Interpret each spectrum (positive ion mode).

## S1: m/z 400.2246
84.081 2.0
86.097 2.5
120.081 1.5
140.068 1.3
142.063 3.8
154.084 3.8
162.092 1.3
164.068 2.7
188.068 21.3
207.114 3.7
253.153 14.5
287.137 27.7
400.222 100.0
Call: Fragments with one fitting formula: 120.081 C8H10N+, 86.097 C5H12N+, 84.081 C5H10N+. Eluted at 2.4 min.

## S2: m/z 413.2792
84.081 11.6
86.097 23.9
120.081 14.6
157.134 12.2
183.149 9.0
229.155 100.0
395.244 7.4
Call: Fragments with one fitting formula: 157.134 C8H17N2O+, 120.081 C8H10N+, 86.097 C5H12N+, 84.081 C5H10N+. Often a marker: 86.097 (leucine or isoleucine immonium); isomers are possible. Ranked ion formulas (unconfirmed): C25H37N2O3+ 0.26. Eluted at 2.3 min.

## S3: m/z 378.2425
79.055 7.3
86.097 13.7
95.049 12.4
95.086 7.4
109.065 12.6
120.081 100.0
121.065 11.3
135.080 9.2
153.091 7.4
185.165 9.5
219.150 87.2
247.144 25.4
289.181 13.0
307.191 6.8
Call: Fragments with one fitting formula: 153.091 C9H13O2+, 135.080 C9H11O+, 121.065 C8H9O+, 120.081 C8H10N+, 109.065 C7H9O+, 95.086 C7H11+, 95.049 C6H7O+, 86.097 C5H12N+, 79.055 C6H7+. Often a marker: 120.081 (phenylalanine immonium); isomers are possible. Eluted at 2.4 min.

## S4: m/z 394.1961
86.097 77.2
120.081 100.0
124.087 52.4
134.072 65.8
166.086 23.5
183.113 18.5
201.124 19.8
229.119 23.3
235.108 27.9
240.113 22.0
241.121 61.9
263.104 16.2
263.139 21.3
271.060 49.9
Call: Fragments with one fitting formula: 134.072 C7H8N3+, 124.087 C6H10N3+, 120.081 C8H10N+, 86.097 C5H12N+. Often a marker: 120.081 (phenylalanine immonium), 86.097 (leucine or isoleucine immonium); isomers are possible. Eluted at 2.3 min.

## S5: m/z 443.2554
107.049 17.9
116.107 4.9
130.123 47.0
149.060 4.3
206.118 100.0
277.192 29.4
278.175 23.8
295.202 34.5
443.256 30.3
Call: Likely formula C25H34N2O5 ([M+H]+, ion C25H35N2O5+). Eluted at 2.6 min.
Chance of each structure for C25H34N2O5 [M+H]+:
  O=C(CCc1ccc(O)cc1)NCCCN(CCCCO)C(=O)CCc1ccc(O)cc1 (in silico) (0.18)
  none of these (0.82)
Annotated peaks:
  443.256 precursor
  295.202 C16H27N2O3+
  278.175 C16H24NO3+
  277.192 C16H25N2O2+
  206.118 C12H16NO2+
  149.060 C9H9O2+
  130.123 C7H16NO+
  116.107 C6H14NO+
  107.049 C7H7O+

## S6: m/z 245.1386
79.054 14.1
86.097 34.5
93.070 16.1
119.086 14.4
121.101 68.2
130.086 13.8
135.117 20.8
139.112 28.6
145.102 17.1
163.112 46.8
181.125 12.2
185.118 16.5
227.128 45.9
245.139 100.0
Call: Mass differences fit H2O to 227.128, C2H4O2 to 185.118. Fragments with one fitting formula: 139.112 C9H15O+, 135.117 C10H15+, 121.101 C9H13+, 93.070 C7H9+, 86.097 C5H12N+, 79.054 C6H7+. Often a marker: 86.097 (leucine or isoleucine immonium); isomers are possible. Eluted at 2.3 min.

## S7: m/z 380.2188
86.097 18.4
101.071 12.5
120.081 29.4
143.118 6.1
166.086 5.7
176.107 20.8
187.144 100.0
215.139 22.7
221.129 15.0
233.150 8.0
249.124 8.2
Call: Likely formula C19H29N3O5 ([M+H]+, ion C19H30N3O5+). Eluted at 2.3 min.
Chance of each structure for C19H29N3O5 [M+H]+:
  Thr-Phe-Ile, CCC(C)C(NC(=O)C(Cc1ccccc1)NC(=O)C(N)C(C)O)C(=O)O (0.16)
  Thr-Phe-Leu, CC(C)CC(NC(=O)C(Cc1ccccc1)NC(=O)C(N)C(C)O)C(=O)O (0.05)
  none of these (0.79)
Annotated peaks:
  249.124 C13H17N2O3+
  233.150 C10H21N2O4+
  221.129 C12H17N2O2+
  215.139 C10H19N2O3+
  187.144 C9H19N2O2+
  176.107 C11H14NO+
  166.086 C9H12NO2+
  143.118 C7H15N2O+
  120.081 C8H10N+
  101.071 C4H9N2O+
  86.097 C5H12N+

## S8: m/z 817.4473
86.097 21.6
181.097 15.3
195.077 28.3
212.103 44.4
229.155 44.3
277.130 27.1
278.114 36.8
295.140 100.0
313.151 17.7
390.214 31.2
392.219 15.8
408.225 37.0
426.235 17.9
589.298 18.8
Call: Best ion formula, uncertain: C39H61N8O11+. Eluted at 2.4 min.
Annotated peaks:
  589.298 C28H41N6O8+
  295.140 C13H19N4O4+
  278.114 C13H16N3O4+
  277.130 C13H17N4O3+
  229.155 C11H21N2O3+
  212.103 C9H14N3O3+
  195.077 C9H11N2O3+
  181.097 C9H13N2O2+
  86.097 C5H12N+

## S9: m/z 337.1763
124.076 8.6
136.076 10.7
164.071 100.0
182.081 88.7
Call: Likely formula C17H24N2O5 ([M+H]+, ion C17H25N2O5+). A better scan would help confirm this. Eluted at 2.5 min.
Annotated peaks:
  182.081 C9H12NO3+
  164.071 C9H10NO2+
  136.076 C8H10NO+
  124.076 C7H10NO+

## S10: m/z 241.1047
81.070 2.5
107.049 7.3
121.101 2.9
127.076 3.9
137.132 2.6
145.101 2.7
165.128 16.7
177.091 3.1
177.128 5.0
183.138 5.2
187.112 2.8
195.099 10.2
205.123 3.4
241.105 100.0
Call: Mass differences fit CH2O2 to 195.099. Fragments with one fitting formula: 127.076 C7H11O2+, 81.070 C6H9+. Eluted at 2.4 min.

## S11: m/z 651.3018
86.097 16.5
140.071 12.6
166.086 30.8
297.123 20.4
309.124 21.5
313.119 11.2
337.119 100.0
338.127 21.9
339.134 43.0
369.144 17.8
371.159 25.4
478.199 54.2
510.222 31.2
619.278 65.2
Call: Likely formula C34H42N4O9 ([M+H]+, ion C34H43N4O9+). Eluted at 2.6 min.
Chance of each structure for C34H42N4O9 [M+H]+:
  COC(=O)C1C(=O)c2c([nH]c(CC3NC(=O)C(C)=C3CCO)c2C)C1c1[nH]c(CC2NC(=O)C(CCO)=C2C)c(C)c1CCC(=O)O (in silico) (0.06)
  COC(=O)C1C(=O)c2c([nH]c(Cc3[nH]c(C=O)c(C)c3CCO)c2C)C1c1[nH]c(CC2NC(=O)C(CO)C2C)c(C)c1CCC(=O)O (in silico) (0.04)
  none of these (0.90)
Annotated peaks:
  619.278 C33H39N4O8+ loss of CH4O
  510.222 C27H32N3O7+
  478.199 C26H28N3O6+
  371.159 C20H23N2O5+
  369.144 C20H21N2O5+
  339.134 C19H19N2O4+
  338.127 C19H18N2O4+•
  337.119 C19H17N2O4+
  313.119 C17H17N2O4+
  309.124 C18H17N2O3+
  297.123 C17H17N2O3+
  166.086 C9H12NO2+
  140.071 C7H10NO2+
  86.097 C5H12N+

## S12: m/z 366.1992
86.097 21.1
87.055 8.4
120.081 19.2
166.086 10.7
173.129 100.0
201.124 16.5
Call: Fragments with one fitting formula: 173.129 C8H17N2O2+, 120.081 C8H10N+, 87.055 C3H7N2O+, 86.097 C5H12N+. Often a marker: 120.081 (phenylalanine immonium), 86.097 (leucine or isoleucine immonium); isomers are possible. Eluted at 2.3 min.

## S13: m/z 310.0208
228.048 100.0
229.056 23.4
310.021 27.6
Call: Ranked ion formulas (unconfirmed): C13H12NO4S2+ 0.17; C7H13NNaO9S+ 0.10. Eluted at 2.5 min.

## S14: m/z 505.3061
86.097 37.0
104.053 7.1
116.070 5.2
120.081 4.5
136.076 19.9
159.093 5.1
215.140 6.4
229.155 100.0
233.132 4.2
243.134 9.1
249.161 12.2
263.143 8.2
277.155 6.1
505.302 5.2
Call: Fragments with one fitting formula: 159.093 C10H11N2+, 136.076 C8H10NO+, 86.097 C5H12N+. Often a marker: 136.076 (tyrosine immonium), 86.097 (leucine or isoleucine immonium); isomers are possible. Ranked ion formulas (unconfirmed): C31H41N2O4+ 0.39. Eluted at 2.3 min.

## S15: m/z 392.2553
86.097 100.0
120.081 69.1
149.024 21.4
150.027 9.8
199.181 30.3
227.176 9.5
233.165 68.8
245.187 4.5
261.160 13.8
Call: Tentatively Leu-Phe-Ile, CCC(C)C(NC(=O)C(Cc1ccccc1)NC(=O)C(N)CC(C)C)C(=O)O or a related isomer (C21H33N3O4, [M+H]+). Eluted at 2.5 min.
Chance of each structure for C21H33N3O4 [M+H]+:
  Ile-Phe-Ile, CCC(C)C(N)C(=O)NC(Cc1ccccc1)C(=O)NC(C(=O)O)C(C)CC (0.09)
  Leu-Phe-Ile, CCC(C)C(NC(=O)C(Cc1ccccc1)NC(=O)C(N)CC(C)C)C(=O)O (0.07)
  Leu-Phe-Leu, CC(C)CC(N)C(=O)NC(Cc1ccccc1)C(=O)NC(CC(C)C)C(=O)O (0.05)
  Ile-Phe-Leu, CCC(C)C(N)C(=O)NC(Cc1ccccc1)C(=O)NC(CC(C)C)C(=O)O (0.03)
  none of these (0.76)
Annotated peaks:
  261.160 C15H21N2O2+
  245.187 C12H25N2O3+
  233.165 C14H21N2O+
  227.176 C12H23N2O2+
  199.181 C11H23N2O+
  149.024 C8H5O3+
  120.081 C8H10N+
  86.097 C5H12N+

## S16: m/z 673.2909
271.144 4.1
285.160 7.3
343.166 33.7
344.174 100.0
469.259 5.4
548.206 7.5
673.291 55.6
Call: Ranked ion formulas (unconfirmed): C33H45N4O9S+ 0.12. Eluted at 2.5 min.

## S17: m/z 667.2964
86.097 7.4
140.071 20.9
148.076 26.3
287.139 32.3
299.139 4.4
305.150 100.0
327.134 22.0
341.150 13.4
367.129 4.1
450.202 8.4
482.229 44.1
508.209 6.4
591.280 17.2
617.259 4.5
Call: Likely formula C34H42N4O10 ([M+H]+, ion C34H43N4O10+). Eluted at 2.3 min.
Chance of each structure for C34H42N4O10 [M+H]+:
  COC(=O)C1C(=O)c2c([nH]c(CC3NC(=O)C(C)=C3CCO)c2C)C1c1[nH]c(CC2NC(=O)C(C(O)CO)=C2C)c(C)c1CCC(=O)O (in silico) (0.07)
  Cc1c(C=O)[nH]c(Cc2[nH]c3c(c2C)C(=O)C(C(=O)O)C3c2[nH]c(CC3NC(=O)C(C(O)CO)C3C)c(C)c2CCC(=O)O)c1CCO (in silico) (0.03)
  none of these (0.90)
Annotated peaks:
  591.280 C32H39N4O7+ loss of C2H4O3
  508.209 C27H30N3O7+
  482.229 C26H32N3O6+
  450.202 C25H28N3O5+
  367.129 C20H19N2O5+
  341.150 C19H21N2O4+
  327.134 C18H19N2O4+
  305.150 C16H21N2O4+
  299.139 C17H19N2O3+
  287.139 C16H19N2O3+
  148.076 C9H10NO+
  140.071 C7H10NO2+
  86.097 C5H12N+

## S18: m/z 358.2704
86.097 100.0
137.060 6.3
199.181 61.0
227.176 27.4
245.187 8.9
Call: Likely formula C18H35N3O4 ([M+H]+, ion C18H36N3O4+). Eluted at 2.4 min.
Chance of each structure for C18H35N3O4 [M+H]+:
  Leu-leu-leu, CC(C)CC(N)C(=O)NC(CC(C)C)C(=O)NC(CC(C)C)C(=O)O (0.15)
  Ile-Ile-Ile, CCC(C)C(N)C(=O)NC(C(=O)NC(C(=O)O)C(C)CC)C(C)CC (0.04)
  none of these (0.81)
Annotated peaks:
  245.187 C12H25N2O3+
  227.176 C12H23N2O2+
  199.181 C11H23N2O+
  137.060 C8H9O2+
  86.097 C5H12N+

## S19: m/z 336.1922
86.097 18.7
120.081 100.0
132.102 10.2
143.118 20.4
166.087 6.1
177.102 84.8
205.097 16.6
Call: Tentatively Gly-Leu-Phe, CC(C)CC(NC(=O)CN)C(=O)NC(Cc1ccccc1)C(=O)O or a related isomer (C17H25N3O4, [M+H]+). Eluted at 2.3 min.
Chance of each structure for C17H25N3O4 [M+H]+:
  Gly-Leu-Phe, CC(C)CC(NC(=O)CN)C(=O)NC(Cc1ccccc1)C(=O)O (0.29)
  Gly-Phe-Leu, CC(C)CC(NC(=O)C(Cc1ccccc1)NC(=O)CN)C(=O)O (0.05)
  Gly-Phe-Ile, CCC(C)C(NC(=O)C(Cc1ccccc1)NC(=O)CN)C(=O)O (0.05)
  Gly-Ile-Phe, CCC(C)C(NC(=O)CN)C(=O)NC(Cc1ccccc1)C(=O)O (0.05)
  none of these (0.56)
Annotated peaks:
  205.097 C11H13N2O2+
  177.102 C10H13N2O+
  166.087 C9H12NO2+
  143.118 C7H15N2O+
  132.102 C6H14NO2+
  120.081 C8H10N+
  86.097 C5H12N+

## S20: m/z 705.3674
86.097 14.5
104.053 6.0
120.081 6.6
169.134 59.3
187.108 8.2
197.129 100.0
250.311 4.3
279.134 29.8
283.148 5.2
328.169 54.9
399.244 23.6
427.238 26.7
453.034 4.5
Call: Likely formula C34H52N6O8S ([M+H]+, ion C34H53N6O8S+). Eluted at 2.3 min.
Chance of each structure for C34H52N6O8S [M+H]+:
  CSCCC(NC(=O)C(NC(=O)C1CCCN1)C(C)C)C(=O)NC(C(=O)N1CCCC1C(=O)NC(Cc1ccc(O)cc1)C(=O)O)C(C)C (in silico) (0.11)
  none of these (0.89)
Annotated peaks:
  279.134 C14H19N2O4+
  197.129 C10H17N2O2+
  187.108 C8H15N2O3+
  169.134 C9H17N2O+
  120.081 C8H10N+
  104.053 C4H10NS+
  86.097 C5H12N+

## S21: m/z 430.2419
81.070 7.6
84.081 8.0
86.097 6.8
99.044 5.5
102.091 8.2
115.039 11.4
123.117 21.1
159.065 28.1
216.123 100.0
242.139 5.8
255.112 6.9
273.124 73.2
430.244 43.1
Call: [M+H]+ of C21H35NO8, probably COC(=O)CCC(=O)OCCN1C(C)(C)CC(OC(=O)CCC(=O)OC)CC1(C)C. Eluted at 2.4 min.
Chance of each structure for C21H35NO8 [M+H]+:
  COC(=O)CCC(=O)OCCN1C(C)(C)CC(OC(=O)CCC(=O)OC)CC1(C)C (0.74)
  none of these (0.26)
Annotated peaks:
  430.244 precursor
  242.139 C12H20NO4+
  216.123 C10H18NO4+
  159.065 C7H11O4+ (piece *CCOC(=O)CCC(=O)OC)
  123.117 C9H15+
  115.039 C5H7O3+ (piece *C(=O)CCC(=O)OC)
  102.091 C5H12NO+
  99.044 C5H7O2+
  86.097 C5H12N+
  84.081 C5H10N+ tetrahydropyridinium (piperidine type)
  81.070 C6H9+

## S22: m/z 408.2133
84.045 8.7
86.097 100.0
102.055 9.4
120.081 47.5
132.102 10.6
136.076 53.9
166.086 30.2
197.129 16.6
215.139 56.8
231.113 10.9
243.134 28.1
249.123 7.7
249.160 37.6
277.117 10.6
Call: Likely formula C20H29N3O6 ([M+H]+, ion C20H30N3O6+). Likely class: Polypeptides. Eluted at 2.3 min.
Chance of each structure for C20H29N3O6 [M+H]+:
  Glu-Leu-Phe, CC(C)CC(NC(=O)C(N)CCC(=O)O)C(=O)NC(Cc1ccccc1)C(=O)O (0.08)
  Glu-Ile-Phe, CCC(C)C(NC(=O)C(N)CCC(=O)O)C(=O)NC(Cc1ccccc1)C(=O)O (0.03)
  none of these (0.89)
Annotated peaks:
  249.160 C14H21N2O2+
  249.123 C13H17N2O3+
  243.134 C11H19N2O4+
  231.113 C13H15N2O2+
  215.139 C10H19N2O3+
  197.129 C10H17N2O2+
  166.086 C9H12NO2+
  136.076 C8H10NO+
  132.102 C6H14NO2+
  120.081 C8H10N+
  102.055 C4H8NO2+
  86.097 C5H12N+
  84.045 C4H6NO+

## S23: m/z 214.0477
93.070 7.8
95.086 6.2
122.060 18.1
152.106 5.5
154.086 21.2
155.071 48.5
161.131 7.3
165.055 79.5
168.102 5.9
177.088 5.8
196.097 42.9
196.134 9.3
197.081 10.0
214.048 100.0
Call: Fragments with one fitting formula: 122.060 C7H8NO+. Eluted at 2.3 min.

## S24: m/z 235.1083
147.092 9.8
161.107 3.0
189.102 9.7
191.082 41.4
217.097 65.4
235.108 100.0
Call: [M+H]+ of C12H14N2O3; best candidate, uncertain: 4-(2-hydroxyethyl)-6,7-dimethyl-1H-quinoxaline-2,3-dione, Cc1cc2[nH]c(=O)c(=O)n(CCO)c2cc1C. Eluted at 2.4 min.
Chance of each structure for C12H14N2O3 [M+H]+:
  4-(2-hydroxyethyl)-6,7-dimethyl-1H-quinoxaline-2,3-dione, Cc1cc2[nH]c(=O)c(=O)n(CCO)c2cc1C (0.56)
  none of these (0.44)
Annotated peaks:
  235.108 precursor
  217.097 C12H13N2O2+ loss of H2O
  191.082 C10H11N2O2+ loss of C2H4O
  189.102 C11H13N2O+ loss of CH2O2
  161.107 C10H13N2+ loss of C2H2O3
  147.092 C9H11N2+ loss of C3H4O3

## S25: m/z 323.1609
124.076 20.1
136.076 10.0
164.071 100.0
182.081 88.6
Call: Best ion formula, uncertain: C16H23N2O5+. Eluted at 2.3 min.
Annotated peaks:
  182.081 C9H12NO3+
  164.071 C9H10NO2+
  136.076 C8H10NO+
  124.076 C7H10NO+

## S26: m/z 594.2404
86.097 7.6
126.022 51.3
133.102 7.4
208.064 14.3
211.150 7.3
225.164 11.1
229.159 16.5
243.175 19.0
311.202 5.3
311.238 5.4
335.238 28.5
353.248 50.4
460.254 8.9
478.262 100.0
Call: Likely formula C26H43NO10S2 ([M+H]+, ion C26H44NO10S2+). Eluted at 2.6 min.
Chance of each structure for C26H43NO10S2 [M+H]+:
  CC(CCC(=O)NCCS(=O)(=O)O)C1CCC2C3C(OS(=O)(=O)O)CC4CC(=O)CCC4(C)C3CC(O)C12C (in silico) (0.08)
  CC(CCC(=O)NCCS(=O)(=O)O)C1CCC2C3C(O)C=C4CC(OS(=O)(=O)O)CCC4(C)C3CC(O)C12C (0.07)
  CC(CCC(=O)NCCS(=O)(=O)O)C1CCC2C3C(O)CC4CC(=O)CCC4(C)C3CC(OS(=O)(=O)O)C12C (in silico) (0.06)
  none of these (0.79)
Annotated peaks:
  353.248 C24H33O2+
  335.238 C24H31O+
  311.238 C22H31O+
  311.202 C21H27O2+
  243.175 C17H23O+
  229.159 C16H21O+
  225.164 C17H21+
  208.064 C7H14NO4S+
  133.102 C10H13+
  126.022 C2H8NO3S+
  86.097 C5H12N+

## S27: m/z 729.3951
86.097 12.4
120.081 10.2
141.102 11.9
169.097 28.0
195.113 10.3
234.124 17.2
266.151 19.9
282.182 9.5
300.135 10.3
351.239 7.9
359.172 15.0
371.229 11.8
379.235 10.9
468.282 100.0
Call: Fragments with one fitting formula: 169.097 C8H13N2O2+, 141.102 C7H13N2O+, 120.081 C8H10N+, 86.097 C5H12N+. Eluted at 2.4 min.

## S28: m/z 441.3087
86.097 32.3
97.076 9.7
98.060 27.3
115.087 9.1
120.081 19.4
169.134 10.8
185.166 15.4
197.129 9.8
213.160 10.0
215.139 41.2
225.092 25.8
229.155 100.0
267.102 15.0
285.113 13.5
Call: Best ion formula, uncertain: C22H41N4O5+. Eluted at 2.3 min.
Annotated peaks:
  229.155 C11H21N2O3+
  225.092 C15H13O2+
  215.139 C10H19N2O3+
  213.160 C11H21N2O2+
  197.129 C10H17N2O2+
  185.166 C10H21N2O+
  169.134 C9H17N2O+
  120.081 C8H10N+
  115.087 C5H11N2O+
  98.060 C5H8NO+
  97.076 C5H9N2+
  86.097 C5H12N+

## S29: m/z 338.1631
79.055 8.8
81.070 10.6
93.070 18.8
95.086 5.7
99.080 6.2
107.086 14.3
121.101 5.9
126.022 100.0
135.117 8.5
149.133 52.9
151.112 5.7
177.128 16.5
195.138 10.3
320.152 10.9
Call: Likely formula C14H27NO6S ([M+H]+, ion C14H28NO6S+). Eluted at 2.4 min.
Annotated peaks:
  320.152 C14H26NO5S+ loss of H2O
  195.138 C12H19O2+
  177.128 C12H17O+
  151.112 C10H15O+
  149.133 C11H17+
  135.117 C10H15+
  126.022 C2H8NO3S+
  121.101 C9H13+
  107.086 C8H11+
  99.080 C6H11O+
  95.086 C7H11+
  93.070 C7H9+
  81.070 C6H9+
  79.055 C6H7+

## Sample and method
Organism: Mus musculus
Instrument: Q Exactive
Preparation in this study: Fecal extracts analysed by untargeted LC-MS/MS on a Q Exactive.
This injection: medium: normal chow diet; material: feces; treatment: BSH active (BSH+)
Data set: BSH diet mouse fecal QE
